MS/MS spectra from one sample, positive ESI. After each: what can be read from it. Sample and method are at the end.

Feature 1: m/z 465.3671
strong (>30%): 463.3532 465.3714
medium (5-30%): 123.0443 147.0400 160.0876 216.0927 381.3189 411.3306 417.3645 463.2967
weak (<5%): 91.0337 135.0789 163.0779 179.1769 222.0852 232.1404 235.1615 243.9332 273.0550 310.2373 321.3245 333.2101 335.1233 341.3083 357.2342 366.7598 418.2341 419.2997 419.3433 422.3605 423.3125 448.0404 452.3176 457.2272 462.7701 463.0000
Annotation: Neutral losses: HNCO to 422.3605, CH4S to 417.3645. RT = 694 s

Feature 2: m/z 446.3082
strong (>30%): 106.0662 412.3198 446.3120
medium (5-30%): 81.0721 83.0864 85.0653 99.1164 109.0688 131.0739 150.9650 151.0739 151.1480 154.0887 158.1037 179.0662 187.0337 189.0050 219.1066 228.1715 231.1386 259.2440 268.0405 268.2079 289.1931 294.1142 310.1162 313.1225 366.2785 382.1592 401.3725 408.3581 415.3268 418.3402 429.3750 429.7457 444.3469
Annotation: Neutral losses: H2S to 412.3198. Low-mass fragments fit 106.0662 C7H8N+, 85.0653 C5H9O+, 83.0864 C6H11+. RT = 700 s

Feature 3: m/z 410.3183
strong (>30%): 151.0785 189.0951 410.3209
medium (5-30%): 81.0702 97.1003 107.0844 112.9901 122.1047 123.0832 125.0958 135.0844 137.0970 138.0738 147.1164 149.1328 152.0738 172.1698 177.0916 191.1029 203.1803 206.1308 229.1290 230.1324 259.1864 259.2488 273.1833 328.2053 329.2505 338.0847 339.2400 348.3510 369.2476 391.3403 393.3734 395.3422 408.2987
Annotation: Low-mass fragments fit 149.1328 C11H17+, 147.1164 C11H15+, 81.0702 C6H9+. RT = 708 s

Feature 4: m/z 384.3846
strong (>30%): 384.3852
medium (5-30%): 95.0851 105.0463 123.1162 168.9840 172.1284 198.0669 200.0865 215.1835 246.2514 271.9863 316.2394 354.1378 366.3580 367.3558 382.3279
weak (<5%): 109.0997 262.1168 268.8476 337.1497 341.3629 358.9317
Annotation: Fragments: 367.3558 C24H47O2+, 123.1162 C9H15+, 95.0851 C7H11+. Tentative composition C24H50NO2+. RT = 713 s

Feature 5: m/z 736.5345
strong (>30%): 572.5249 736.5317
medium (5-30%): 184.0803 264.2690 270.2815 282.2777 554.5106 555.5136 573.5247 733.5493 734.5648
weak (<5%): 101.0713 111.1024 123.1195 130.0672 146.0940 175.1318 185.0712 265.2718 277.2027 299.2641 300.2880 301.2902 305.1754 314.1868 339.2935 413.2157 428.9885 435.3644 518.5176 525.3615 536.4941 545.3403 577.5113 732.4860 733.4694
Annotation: Tentatively the lipid HexCer 34:2;O3 (C40H75NO9, [M+Na]+). This ion alone may not settle the call. Confidence 0.69. RT = 715 s

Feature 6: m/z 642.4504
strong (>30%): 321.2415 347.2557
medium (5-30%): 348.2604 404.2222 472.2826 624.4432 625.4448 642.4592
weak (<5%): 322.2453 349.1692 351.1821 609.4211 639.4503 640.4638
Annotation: Candidate ion formulas, none certain: C34H64N3O6S+, score 0.25. RT = 720 s

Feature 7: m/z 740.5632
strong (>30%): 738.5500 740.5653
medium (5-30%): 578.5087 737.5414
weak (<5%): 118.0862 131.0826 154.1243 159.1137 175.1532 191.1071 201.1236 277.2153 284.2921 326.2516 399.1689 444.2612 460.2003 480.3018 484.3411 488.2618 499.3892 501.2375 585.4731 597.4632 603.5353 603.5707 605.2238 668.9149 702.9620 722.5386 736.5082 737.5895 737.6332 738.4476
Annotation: Tentative composition C42H79NO7P+. A better scan would help confirm this. RT = 724 s

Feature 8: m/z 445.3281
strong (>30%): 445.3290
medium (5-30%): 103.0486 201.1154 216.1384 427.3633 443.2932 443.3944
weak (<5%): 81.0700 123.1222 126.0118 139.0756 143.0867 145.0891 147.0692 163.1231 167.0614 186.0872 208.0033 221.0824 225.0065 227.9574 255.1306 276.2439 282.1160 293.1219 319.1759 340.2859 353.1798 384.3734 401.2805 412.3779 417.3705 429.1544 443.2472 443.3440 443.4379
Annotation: Tentative composition C26H46NaO4+. This ion alone may not settle the call. RT = 726 s

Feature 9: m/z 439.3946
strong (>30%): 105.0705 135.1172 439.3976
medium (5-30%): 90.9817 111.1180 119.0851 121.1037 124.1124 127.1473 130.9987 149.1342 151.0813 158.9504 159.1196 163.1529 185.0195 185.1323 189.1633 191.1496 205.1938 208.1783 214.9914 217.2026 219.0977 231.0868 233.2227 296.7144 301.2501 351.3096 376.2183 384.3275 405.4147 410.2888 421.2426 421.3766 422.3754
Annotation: Peaks explained: 189.1633 C14H21+, 135.1172 C10H15+, 111.1180 C8H15+, 105.0705 C8H9+. Tentative composition C31H51O+. Some main peaks are unassigned, so the spectrum may be mixed. RT = 735 s

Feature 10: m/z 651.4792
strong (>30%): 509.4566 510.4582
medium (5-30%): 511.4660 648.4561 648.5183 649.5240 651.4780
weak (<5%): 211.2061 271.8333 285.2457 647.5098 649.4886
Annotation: Tentative composition C34H69NO8P+. Likely class: Glycerophospholipids. The selected precursor is its M+1 isotope peak. Confidence 0.88. RT = 737 s

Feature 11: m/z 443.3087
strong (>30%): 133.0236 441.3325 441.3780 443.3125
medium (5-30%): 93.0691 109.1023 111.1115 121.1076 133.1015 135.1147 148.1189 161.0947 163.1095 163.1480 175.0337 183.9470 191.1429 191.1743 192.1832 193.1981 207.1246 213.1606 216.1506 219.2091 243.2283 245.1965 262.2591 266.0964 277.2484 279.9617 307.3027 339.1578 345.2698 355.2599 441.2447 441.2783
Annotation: Low-mass fragments fit 163.1480 C12H19+, 133.1015 C10H13+, 109.1023 C8H13+. RT = 749 s

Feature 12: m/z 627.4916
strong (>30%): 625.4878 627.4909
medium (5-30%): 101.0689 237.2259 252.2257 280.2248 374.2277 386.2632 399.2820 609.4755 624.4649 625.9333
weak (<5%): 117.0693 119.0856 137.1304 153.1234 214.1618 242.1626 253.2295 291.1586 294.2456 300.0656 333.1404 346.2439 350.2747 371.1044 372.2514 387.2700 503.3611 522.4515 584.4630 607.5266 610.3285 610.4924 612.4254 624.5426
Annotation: Low-mass fragments fit 119.0856 C9H11+, 117.0693 C9H9+. RT = 750 s

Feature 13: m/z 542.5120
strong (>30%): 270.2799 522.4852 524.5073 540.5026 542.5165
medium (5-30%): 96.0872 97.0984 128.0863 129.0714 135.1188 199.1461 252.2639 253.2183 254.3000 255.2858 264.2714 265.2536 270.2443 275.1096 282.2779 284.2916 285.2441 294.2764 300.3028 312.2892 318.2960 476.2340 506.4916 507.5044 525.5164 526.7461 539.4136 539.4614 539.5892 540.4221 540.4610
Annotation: The ion is C33H68NO4+. A better scan would help confirm this. RT = 766 s

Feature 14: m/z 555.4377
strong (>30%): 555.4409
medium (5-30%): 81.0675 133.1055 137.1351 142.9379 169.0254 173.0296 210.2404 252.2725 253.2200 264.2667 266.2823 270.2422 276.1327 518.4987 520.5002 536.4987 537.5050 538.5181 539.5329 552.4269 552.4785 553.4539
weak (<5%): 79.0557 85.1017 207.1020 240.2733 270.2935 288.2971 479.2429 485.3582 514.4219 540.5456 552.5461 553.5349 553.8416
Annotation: Low-mass fragments fit 85.1017 C6H13+. RT = 787 s

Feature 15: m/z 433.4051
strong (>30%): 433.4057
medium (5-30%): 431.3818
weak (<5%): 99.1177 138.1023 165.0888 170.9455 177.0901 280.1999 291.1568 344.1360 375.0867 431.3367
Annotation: Tentative composition C29H53O2+. A better scan would help confirm this. RT = 808 s

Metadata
Organism or sample type: Mus musculus
Mass spectrometer: maXis
Preparation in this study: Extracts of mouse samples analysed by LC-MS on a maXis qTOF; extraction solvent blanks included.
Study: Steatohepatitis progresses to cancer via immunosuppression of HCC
Tags: HCC, NAFLD, NASH
Accession: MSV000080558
